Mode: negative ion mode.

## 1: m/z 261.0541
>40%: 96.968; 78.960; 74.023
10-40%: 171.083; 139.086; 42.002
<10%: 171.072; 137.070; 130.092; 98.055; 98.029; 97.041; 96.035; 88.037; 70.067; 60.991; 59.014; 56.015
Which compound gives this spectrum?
Likely inorganic or metal-containing ion. This scan alone may not settle the call. Confidence 0.70. Observed at 7.5 min.

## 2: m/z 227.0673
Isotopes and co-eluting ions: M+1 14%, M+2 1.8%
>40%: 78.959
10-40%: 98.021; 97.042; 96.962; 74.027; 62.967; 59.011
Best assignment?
Tentative formulas, best first: C7H16O6P- 0.33. Observed at 7.5 min.

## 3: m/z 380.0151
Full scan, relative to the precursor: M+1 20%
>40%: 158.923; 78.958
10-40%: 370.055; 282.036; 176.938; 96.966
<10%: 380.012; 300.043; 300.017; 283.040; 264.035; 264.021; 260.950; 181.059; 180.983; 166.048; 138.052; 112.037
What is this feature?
C8H16NO12P2-; most likely C8H17NO12P2 as [M-H]-. No structure assigned. Much of the strong signal is not assigned to this ion. Observed at 7.5 min.

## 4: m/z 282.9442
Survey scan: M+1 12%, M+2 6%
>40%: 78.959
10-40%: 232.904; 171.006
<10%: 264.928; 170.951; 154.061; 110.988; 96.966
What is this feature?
Likely inorganic or metal-containing ion. Confidence 0.80. Observed at 7.5 min.

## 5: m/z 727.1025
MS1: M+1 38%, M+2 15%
>40%: 727.096 [precursor]
10-40%: 565.047 [C15H23N2O17P2-]; 485.084; 323.028; 259.027
<10%: 724.791; 566.056; 563.274; 486.087; 483.050; 403.059; 403.002; 384.986; 346.044 [C9H18NO9P2-]; 324.029; 241.002; 158.927; 78.960
Best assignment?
Tentatively O=c1ccn(C2OC(COP(=O)(O)OP(=O)(O)OC3OC(CO)C(OC4OC(CO)C(O)C(O)C4O)C(O)C3O)C(O)C2O)c(=O)[nH]1 or a related isomer (C21H34N2O22P2, [M-H]-). Confidence 0.52. Observed at 7.5 min.
Ranked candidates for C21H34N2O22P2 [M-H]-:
- O=c1ccn(C2OC(COP(=O)(O)OP(=O)(O)OC3OC(CO)C(OC4OC(CO)C(O)C(O)C4O)C(O)C3O)C(O)C2O)c(=O)[nH]1: 0.34
- O=c1ccn(C2OC(COP(=O)(OC3OC(CO)C(O)C(O)C3O)OP(=O)(O)OC3OC(CO)C(O)C(O)C3O)C(O)C2O)c(=O)[nH]1 (in silico): 0.04
- O=c1nc(OC2OC(CO)C(O)C(O)C2O)ccn1C1OC(COP(=O)(O)OP(=O)(O)OC2OC(CO)C(O)C(O)C2O)C(O)C1O (in silico): 0.04
- not listed: 0.58

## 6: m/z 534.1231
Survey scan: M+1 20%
>40%: 243.024
10-40%: 323.025 [C10H11O12-]; 78.960
<10%: 272.959; 96.968
Identity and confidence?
C17H29NO16P-; most likely C17H30NO16P as [M-H]-. No structure assigned. Confidence 0.83. Observed at 7.5 min.
Ranked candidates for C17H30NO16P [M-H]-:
- COC1OC(COP(=O)(O)OC2(C(=O)O)CC(O)C(NC(C)=O)C(C(O)C(O)CO)O2)C(O)C1O: 0.48
- CC(=O)NC1C(O)CC(OP(=O)(O)OC2OC(C)C(O)C(O)C2O)(C(=O)O)OC1C(O)C(O)CO (in silico): 0.04
- not listed: 0.48

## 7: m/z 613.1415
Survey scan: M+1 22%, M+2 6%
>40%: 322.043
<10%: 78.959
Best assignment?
[M-H]- of C20H31N4O16P, probably CMP-N-acetyl-beta-neuraminate, CC(=O)NC1C(O)CC(OP(=O)(O)OCC2OC(n3ccc(N)nc3=O)C(O)C2O)(C(=O)O)OC1C(O)C(O)CO. Class: Pyrimidine nucleotides. Confidence 0.75. Observed at 7.5 min.
Ranked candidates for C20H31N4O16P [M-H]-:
- CMP-N-acetyl-beta-neuraminate, CC(=O)NC1C(O)CC(OP(=O)(O)OCC2OC(n3ccc(N)nc3=O)C(O)C2O)(C(=O)O)OC1C(O)C(O)CO: 0.75
- not listed: 0.25

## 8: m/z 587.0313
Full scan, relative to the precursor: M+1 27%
>40%: 587.027 [precursor]; 323.033
10-40%: 424.978 [C9H12N2NaO12P2-]
<10%: 569.018 [C15H20N2NaO16P2-]; 544.033; 466.997; 406.958; 381.962; 360.970; 342.954; 326.033; 325.034; 324.034; 312.945; 241.011; 240.933; 198.921 [C2HO7P2-]; 78.959 [O3P-]
Annotation?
[M+Na-2H]- of C15H24N2O17P2; probably Uridine diphosphate glucose, O=c1nc(O)ccn1C1OC(COP(=O)(O)OP(=O)(O)OC2OC(CO)C(O)C(O)C2O)C(O)C1O or a near isomer. Class: Pyrimidine nucleotides. This ion alone may not settle the call. Confidence 0.83. Observed at 7.5 min.

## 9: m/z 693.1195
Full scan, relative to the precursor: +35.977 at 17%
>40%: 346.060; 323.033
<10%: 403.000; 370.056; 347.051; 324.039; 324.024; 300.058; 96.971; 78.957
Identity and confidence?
[2M-H]- of C10H14N5O7P, probably adenosine 5'-monophosphate, Nc1ncnc2c1ncn2C1OC(COP(=O)(O)O)C(O)C1O. Class: Purine nucleotides. This ion alone may not settle the call. Confidence 0.76. Observed at 7.5 min.

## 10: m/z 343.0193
>40%: 171.006 [C3H8O6P-]; 78.959 [O3P-]
10-40%: 212.968
<10%: 292.868; 278.871; 178.884; 165.068; 96.968
What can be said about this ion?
Tentative composition C6H17O12P2-. Confidence 0.86. Observed at 7.5 min.

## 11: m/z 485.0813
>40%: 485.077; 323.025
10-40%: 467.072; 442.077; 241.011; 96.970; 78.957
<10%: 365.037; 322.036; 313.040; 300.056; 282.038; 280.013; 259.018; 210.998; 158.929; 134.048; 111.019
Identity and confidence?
Tentative composition C15H22N2O14P-. This scan alone may not settle the call. Observed at 7.5 min.

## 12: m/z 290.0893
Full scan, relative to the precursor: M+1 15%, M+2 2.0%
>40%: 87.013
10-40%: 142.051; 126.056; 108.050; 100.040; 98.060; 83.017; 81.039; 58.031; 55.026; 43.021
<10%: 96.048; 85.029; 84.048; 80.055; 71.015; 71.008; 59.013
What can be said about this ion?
Composition C11H16NO8-; not identified further. This scan alone may not settle the call. Much of the strong signal is not assigned to this ion. Observed at 7.5 min.

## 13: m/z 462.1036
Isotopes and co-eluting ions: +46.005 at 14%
>40%: 171.006 [C3H8O6P-]
10-40%: 78.959 [O3P-]
Identity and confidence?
C14H25NO14P-; most likely C14H26NO14P as [M-H]-. No structure assigned. Confidence 0.86. Observed at 7.5 min.
Ranked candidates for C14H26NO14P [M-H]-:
- CC(=O)NC1C(O)CC(OP(=O)(O)OCC(O)CO)(C(=O)O)OC1C(O)C(O)CO (in silico): 0.17
- not listed: 0.83

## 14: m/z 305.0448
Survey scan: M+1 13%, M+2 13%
>40%: 165.068 [C8H9N2O2-]; 153.065; 139.087 [C7H11N2O-]; 74.026 [C2H4NO2-]
10-40%: 241.050; 183.076 [C8H11N2O3-]; 171.079; 123.053; 111.056 [C5H7N2O-]; 108.043; 78.958; 70.065 [C4H8N-]; 59.014 [C2H3O2-]; 41.998 [CNO-]
<10%: 215.068 [C8H11N2O5-]; 197.056 [C8H9N2O4-]; 124.067; 111.092 [C6H11N2-]
What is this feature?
Tentative composition C10H13N2O7S-. Confidence 0.63. Observed at 7.5 min.

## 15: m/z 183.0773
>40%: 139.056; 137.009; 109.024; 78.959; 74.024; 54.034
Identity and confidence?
Tentative composition C8H11N2O3-. This scan alone may not settle the call. Much of the strong signal is not assigned to this ion. Observed at 7.5 min.

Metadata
Sample origin: Homo sapiens
Acquired on: ABI Sciex 6600 TripleTOF
Run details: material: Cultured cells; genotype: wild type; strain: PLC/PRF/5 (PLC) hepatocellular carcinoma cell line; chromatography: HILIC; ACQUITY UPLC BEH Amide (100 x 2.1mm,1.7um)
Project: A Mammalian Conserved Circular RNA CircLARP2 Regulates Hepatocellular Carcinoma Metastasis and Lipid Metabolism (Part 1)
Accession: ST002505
